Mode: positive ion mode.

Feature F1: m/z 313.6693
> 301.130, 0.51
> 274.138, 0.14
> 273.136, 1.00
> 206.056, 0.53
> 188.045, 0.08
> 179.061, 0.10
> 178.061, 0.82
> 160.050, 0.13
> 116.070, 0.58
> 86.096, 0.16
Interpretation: Low-mass fragments fit 86.096 C5H12N+. RT 188 s.

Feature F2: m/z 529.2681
> 380.162, 0.19
> 284.115, 0.10
> 283.109, 0.61 <C16H15N2O3+>
> 256.116, 0.25
> 255.114, 1.00 <C15H15N2O2+>
> 229.156, 0.32 <C11H21N2O3+>
> 228.123, 0.09
> 227.118, 0.85 <C14H15N2O+>
> 131.068, 0.07
> 130.065, 0.42 <C9H8N+>
Interpretation: Best ion formula, uncertain: C27H37N4O7+. This ion alone may not settle the call. Estimated probability 0.87. RT 182 s.

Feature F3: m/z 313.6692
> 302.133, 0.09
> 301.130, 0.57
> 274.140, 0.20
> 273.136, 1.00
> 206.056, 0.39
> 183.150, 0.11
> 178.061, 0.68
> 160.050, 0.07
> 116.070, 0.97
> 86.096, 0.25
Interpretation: Low-mass fragments fit 86.096 C5H12N+. RT 189 s.

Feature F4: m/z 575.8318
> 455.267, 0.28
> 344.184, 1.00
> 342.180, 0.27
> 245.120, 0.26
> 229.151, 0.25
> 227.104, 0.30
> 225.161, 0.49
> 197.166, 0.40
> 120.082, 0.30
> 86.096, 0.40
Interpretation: Low-mass fragments fit 120.082 C8H10N+, 86.096 C5H12N+. RT 183 s.

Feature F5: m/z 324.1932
> 324.193, 1.00 <C16H26N3O4+ precursor>
> 293.116, 0.14
> 207.113, 0.19 <C11H15N2O2+ (C5H11NO2 lost)>
> 179.117, 0.24 <C10H15N2O+ (C6H11NO3 lost)>
> 178.086, 0.27 <C10H12NO2+ (C6H14N2O2 lost)>
> 151.124, 0.10 <C9H15N2+ (C7H11NO4 lost)>
> 151.085, 0.08 <C8H11N2O+ (C8H15NO3 lost)>
> 137.072, 0.11 <C7H9N2O+ (C9H17NO3 lost)>
> 132.080, 0.12 <C9H10N+ (C7H16N2O4 lost)>
> 120.082, 0.17 <C8H10N+>
Interpretation: Likely formula C16H25N3O4 ([M+H]+, ion C16H26N3O4+). Class: Carboxylic acids and derivatives. A better scan would help confirm this. Estimated probability 0.83. RT 181 s.

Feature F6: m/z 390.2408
> 390.240, 0.66 <C21H32N3O4+ precursor>
> 278.158, 0.11
> 277.156, 1.00
> 273.160, 0.43 <C16H21N2O2+ (C5H11NO2 lost)>
> 245.167, 0.21 <C15H21N2O+ (C6H11NO3 lost)>
> 189.148, 0.11
> 188.143, 0.92 <C13H18N+>
> 132.081, 0.31 <C9H10N+>
> 120.081, 0.16 <C8H10N+>
> 86.096, 0.07 <C5H12N+>
Interpretation: Best ion formula, uncertain: C21H32N3O4+. Estimated probability 0.78. RT 187 s.

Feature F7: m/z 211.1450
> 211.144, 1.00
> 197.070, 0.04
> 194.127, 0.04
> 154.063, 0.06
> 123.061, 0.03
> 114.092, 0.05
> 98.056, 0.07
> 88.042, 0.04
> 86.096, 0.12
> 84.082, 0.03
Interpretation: Best ion formula, uncertain: C11H19N2O2+. RT 183 s.

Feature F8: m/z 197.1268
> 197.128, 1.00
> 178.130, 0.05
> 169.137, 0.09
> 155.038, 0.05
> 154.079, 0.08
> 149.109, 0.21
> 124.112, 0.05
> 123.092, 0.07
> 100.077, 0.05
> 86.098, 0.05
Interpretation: Best ion formula, uncertain: C10H17N2O2+. A better scan would help confirm this. RT 185 s.

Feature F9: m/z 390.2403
> 390.240, 0.53 <C21H32N3O4+ precursor>
> 278.161, 0.16
> 277.156, 0.92
> 273.161, 0.34 <C16H21N2O2+ (C5H11NO2 lost)>
> 245.165, 0.22 <C15H21N2O+ (C6H11NO3 lost)>
> 189.146, 0.11
> 188.145, 1.00 <C13H18N+>
> 132.080, 0.41 <C9H10N+>
> 130.065, 0.09 <C9H8N+>
> 120.081, 0.19 <C8H10N+>
Interpretation: Best ion formula, uncertain: C21H32N3O4+. Estimated probability 0.78. RT 186 s.

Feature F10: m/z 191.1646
> 191.167, 0.05
> 172.088, 0.07
> 148.084, 0.05
> 116.115, 0.11
> 115.111, 1.00 <C7H15O+ (C3H8O2 lost)>
> 100.075, 0.05
> 97.098, 0.10
> 84.080, 0.06
> 78.060, 0.08
> 77.060, 0.20 <C3H9O2+ (C7H14O lost)>
Interpretation: Likely formula C10H22O3 ([M+H]+, ion C10H23O3+). A better scan would help confirm this. Estimated probability 0.84. RT 187 s.
Ranked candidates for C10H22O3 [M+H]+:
- 1-(1-butoxypropan-2-yloxy)propan-2-ol, CCCCOCC(C)OCC(C)O 0.12
- other 0.88

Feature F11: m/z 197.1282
> 197.129, 1.00 <C10H17N2O2+ precursor>
> 169.131, 0.11
> 153.067, 0.06 <C7H9N2O2+ (C3H8 lost)>
> 149.106, 0.35 <C9H13N2+ (CH4O2 lost)>
> 136.100, 0.07
> 125.120, 0.07
> 123.091, 0.14 <C7H11N2+ (C3H6O2 lost)>
> 107.061, 0.07 <C6H7N2+ (C4H10O2 lost)>
> 98.055, 0.10
> 79.058, 0.05
Interpretation: Best ion formula, uncertain: C10H17N2O2+. Estimated probability 0.58. RT 184 s.

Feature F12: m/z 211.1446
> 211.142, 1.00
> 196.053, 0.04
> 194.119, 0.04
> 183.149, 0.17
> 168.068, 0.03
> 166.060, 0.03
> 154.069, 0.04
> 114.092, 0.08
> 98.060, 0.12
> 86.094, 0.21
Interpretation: Ion formula C11H19N2O2+; adduct and structure open. RT 193 s.

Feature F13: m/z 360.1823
> 360.182, 1.00
> 300.161, 0.48 <C18H22NO3+ (C2H4O2 lost)>
> 296.168, 0.26
> 282.147, 0.37
> 270.149, 0.56 <C17H20NO2+ (C3H6O3 lost)>
> 258.150, 0.20 <C16H20NO2+ (C4H6O3 lost)>
> 214.085, 0.19 <C13H12NO2+ (C7H14O3 lost)>
> 168.080, 0.26 <C12H10N+ (C8H16O5 lost)>
> 156.080, 0.35 <C11H10N+>
> 103.038, 0.32 <C4H7O3+>
Interpretation: Likely formula C20H25NO5 ([M+H]+, ion C20H26NO5+). Estimated probability 0.78. RT 192 s.

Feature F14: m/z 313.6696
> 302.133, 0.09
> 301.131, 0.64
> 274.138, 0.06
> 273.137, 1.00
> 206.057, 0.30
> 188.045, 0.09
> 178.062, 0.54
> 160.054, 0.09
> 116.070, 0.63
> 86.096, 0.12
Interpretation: Low-mass fragments fit 86.096 C5H12N+. RT 190 s.

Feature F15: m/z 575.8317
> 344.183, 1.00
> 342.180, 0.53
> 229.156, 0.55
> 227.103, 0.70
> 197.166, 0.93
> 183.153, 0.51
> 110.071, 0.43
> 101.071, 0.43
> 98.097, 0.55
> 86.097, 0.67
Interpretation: Low-mass fragments fit 101.071 C4H9N2O+, 98.097 C6H12N+, 86.097 C5H12N+. RT 183 s.

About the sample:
Source: Escherichia coli
Acquired on: maXis 4G
Material: culture supernatant
Extract: solid-phase extraction, methanol eluate
Medium: tryptic soy broth
Project: AMG Bloom Attack
MassIVE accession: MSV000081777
